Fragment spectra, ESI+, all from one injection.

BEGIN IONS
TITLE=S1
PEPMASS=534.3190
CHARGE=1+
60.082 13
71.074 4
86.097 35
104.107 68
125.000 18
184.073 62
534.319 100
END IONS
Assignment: Likely the lipid PC 18:2 (C26H48NO8P, [M+H]+). Confidence 0.87. RT 8.4 min.
Assigned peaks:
60.082 C3H10N+
86.097 C5H12N+
104.107 C5H14NO+
125.000 C2H6O4P+
184.073 C5H15NO4P+
534.319 C26H49NO8P+ precursor

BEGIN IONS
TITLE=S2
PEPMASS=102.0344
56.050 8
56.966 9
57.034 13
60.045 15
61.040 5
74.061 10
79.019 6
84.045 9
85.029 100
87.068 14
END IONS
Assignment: Formula: undetermined. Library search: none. RT 8.5 min.

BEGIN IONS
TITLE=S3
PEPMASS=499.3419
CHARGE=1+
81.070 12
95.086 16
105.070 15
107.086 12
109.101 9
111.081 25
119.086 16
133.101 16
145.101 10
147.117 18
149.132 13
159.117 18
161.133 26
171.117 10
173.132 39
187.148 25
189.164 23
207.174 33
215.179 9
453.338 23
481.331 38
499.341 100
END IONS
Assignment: Likely formula C31H46O5 ([M+H]+, ion C31H47O5+). Confidence 0.85. RT 8.8 min.
Assigned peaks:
81.070 C6H9+
95.086 C7H11+
105.070 C8H9+
107.086 C8H11+
109.101 C8H13+
111.081 C7H11O+
119.086 C9H11+
133.101 C10H13+
145.101 C11H13+
147.117 C11H15+
149.132 C11H17+
159.117 C12H15+
161.133 C12H17+
171.117 C13H15+
173.132 C13H17+
189.164 C14H21+
453.338 C30H45O3+ loss of CH2O2
499.341 C31H47O5+ precursor

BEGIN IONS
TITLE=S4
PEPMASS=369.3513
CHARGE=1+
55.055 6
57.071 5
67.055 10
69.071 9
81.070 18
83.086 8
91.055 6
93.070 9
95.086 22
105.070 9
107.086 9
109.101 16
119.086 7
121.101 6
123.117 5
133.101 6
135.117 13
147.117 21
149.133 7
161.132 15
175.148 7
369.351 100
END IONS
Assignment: Fragments with one fitting formula: 149.133 C11H17+, 123.117 C9H15+, 121.101 C9H13+, 119.086 C9H11+, 109.101 C8H13+, 107.086 C8H11+, 105.070 C8H9+, 95.086 C7H11+, 93.070 C7H9+, 91.055 C7H7+, 83.086 C6H11+, 81.070 C6H9+, 69.071 C5H9+, 67.055 C5H7+. Formula: undetermined. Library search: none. RT 9.4 min.

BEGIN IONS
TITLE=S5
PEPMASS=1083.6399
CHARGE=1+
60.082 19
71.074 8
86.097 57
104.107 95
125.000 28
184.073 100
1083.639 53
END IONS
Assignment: Best ion formula, uncertain: C56H97N2O14P2+. Confidence 0.77. RT 9.4 min.
Assigned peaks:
60.082 C3H10N+
86.097 C5H12N+
104.107 C5H14NO+
125.000 C2H6O4P+
184.073 C5H15NO4P+
1083.639 C56H97N2O14P2+ precursor

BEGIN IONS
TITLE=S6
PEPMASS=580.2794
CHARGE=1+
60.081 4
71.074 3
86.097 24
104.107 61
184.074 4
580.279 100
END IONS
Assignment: A weak lead: LPC 20:5, C28H48NO7P, [M+K]+. Confidence 0.58. RT 9.4 min.
Assigned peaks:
60.081 C3H10N+
86.097 C5H12N+
104.107 C5H14NO+
580.279 C28H48KNO7P+ precursor

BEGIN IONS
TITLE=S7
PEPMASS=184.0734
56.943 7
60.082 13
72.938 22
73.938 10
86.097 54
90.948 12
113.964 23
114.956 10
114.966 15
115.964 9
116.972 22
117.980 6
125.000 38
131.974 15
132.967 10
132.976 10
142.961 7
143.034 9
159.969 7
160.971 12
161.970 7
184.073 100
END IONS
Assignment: Ion formula C5H15NO4P+; adduct and structure open. May be an in-source fragment. RT 9.6 min.

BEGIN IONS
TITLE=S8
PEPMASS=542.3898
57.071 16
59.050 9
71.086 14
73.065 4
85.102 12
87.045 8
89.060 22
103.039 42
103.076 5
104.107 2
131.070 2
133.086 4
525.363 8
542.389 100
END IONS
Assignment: Tentatively CCCCCCCCCCOCCOCCOCCOCCOCCOCCOCCOCC(=O)O or a related isomer (C26H52O10, [M+NH4]+). Likely class: Carboxylic acids and derivatives. Confidence 0.67. RT 11.3 min.
Candidates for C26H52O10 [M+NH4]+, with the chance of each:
0.67 CCCCCCCCCCOCCOCCOCCOCCOCCOCCOCCOCC(=O)O
0.33 something else
Assigned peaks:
57.071 C4H9+
59.050 C3H7O+
71.086 C5H11+
73.065 C4H9O+
85.102 C6H13+
87.045 C4H7O2+
89.060 C4H9O2+
103.039 C4H7O3+
103.076 C5H11O2+
131.070 C6H11O3+
133.086 C6H13O3+
542.389 C26H56NO10+ precursor

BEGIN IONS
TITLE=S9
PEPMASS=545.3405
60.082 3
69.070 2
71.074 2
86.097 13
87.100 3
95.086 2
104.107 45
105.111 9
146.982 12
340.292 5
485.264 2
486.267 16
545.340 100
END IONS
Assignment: A weak lead: LPC 18:1, C26H52NO7P, [M+Na]+. What was isolated is the M+1 isotope of that ion. Confidence 0.70. RT 11.3 min.

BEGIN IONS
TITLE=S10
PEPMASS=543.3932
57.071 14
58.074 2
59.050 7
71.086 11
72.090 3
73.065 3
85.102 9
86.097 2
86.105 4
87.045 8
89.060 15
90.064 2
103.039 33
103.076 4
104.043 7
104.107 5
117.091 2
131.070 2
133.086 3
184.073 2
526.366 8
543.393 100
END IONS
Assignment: Best ion formula, uncertain: C26H56NO10+. What was isolated is the M+1 isotope of that ion. Confidence 0.55. RT 11.3 min.

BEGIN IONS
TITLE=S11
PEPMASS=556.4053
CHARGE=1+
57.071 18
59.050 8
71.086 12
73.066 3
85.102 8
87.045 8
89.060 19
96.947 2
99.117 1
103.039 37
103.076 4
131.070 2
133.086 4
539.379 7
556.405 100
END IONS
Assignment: [M+NH4]+ of C27H54O10; probably CCCCCCCCCCCOCCOCCOCCOCCOCCOCCOCCOCC(=O)O or a near isomer. Confidence 0.75. RT 12.3 min.
Candidates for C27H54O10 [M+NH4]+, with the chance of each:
0.75 CCCCCCCCCCCOCCOCCOCCOCCOCCOCCOCCOCC(=O)O
0.25 something else
Assigned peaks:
57.071 C4H9+
59.050 C3H7O+
71.086 C5H11+
73.066 C4H9O+
85.102 C6H13+
87.045 C4H7O2+
89.060 C4H9O2+
99.117 C7H15+
103.039 C4H7O3+
103.076 C5H11O2+
131.070 C6H11O3+
133.086 C6H13O3+
556.405 C27H58NO10+ precursor

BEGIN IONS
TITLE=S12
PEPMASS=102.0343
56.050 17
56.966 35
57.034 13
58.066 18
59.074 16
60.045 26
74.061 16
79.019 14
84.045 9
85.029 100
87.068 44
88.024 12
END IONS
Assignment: Formula: undetermined. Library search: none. RT 15.7 min.

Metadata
Species: Homo sapiens
Study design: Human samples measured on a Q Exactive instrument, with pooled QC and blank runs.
Method: Q Exactive
Study: data grenoble-08-06-2020-blabla
Tags: chu
Accession: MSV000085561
